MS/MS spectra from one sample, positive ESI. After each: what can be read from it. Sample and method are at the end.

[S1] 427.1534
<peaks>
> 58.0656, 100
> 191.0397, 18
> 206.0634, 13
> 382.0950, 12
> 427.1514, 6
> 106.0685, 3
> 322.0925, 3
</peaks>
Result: Tentative composition C19H27N2O7S+. RT 0.7 min.
Annotated peaks: 427.1514 precursor | 382.0950 C17H20NO7S+ (C2H7N lost) | 206.0634 C11H12NOS+ | 191.0397 C10H9NOS+• | 58.0656 C3H8N+

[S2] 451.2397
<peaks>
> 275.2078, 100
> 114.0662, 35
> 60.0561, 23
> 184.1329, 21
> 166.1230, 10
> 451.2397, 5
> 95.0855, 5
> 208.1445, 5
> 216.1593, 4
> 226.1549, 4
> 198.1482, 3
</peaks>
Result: Losses from the precursor: C6H8O6 to 275.2078. Small ions: 166.1230 C10H16NO+, 114.0662 C4H8N3O+, 95.0855 C7H11+. Ranked ion formulas (unconfirmed): C18H35N4O9+ (score 0.32, explains 85%). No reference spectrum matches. RT 0.7 min.

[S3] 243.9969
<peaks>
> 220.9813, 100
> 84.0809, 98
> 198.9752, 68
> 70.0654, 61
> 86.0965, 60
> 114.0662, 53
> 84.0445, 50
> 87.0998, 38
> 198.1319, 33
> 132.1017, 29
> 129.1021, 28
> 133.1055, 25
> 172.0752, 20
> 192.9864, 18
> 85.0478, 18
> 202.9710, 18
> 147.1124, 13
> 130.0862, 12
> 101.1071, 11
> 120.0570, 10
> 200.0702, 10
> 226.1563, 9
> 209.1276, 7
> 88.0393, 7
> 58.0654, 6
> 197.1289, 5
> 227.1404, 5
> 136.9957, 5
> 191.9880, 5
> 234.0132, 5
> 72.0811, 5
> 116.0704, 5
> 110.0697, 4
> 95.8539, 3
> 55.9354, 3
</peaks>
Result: Losses from the precursor: CH3NO to 198.9752. Formula: undetermined. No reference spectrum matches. RT 0.7 min.

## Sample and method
Source given for the study: environmental samples
Instrument: Q Exactive
Study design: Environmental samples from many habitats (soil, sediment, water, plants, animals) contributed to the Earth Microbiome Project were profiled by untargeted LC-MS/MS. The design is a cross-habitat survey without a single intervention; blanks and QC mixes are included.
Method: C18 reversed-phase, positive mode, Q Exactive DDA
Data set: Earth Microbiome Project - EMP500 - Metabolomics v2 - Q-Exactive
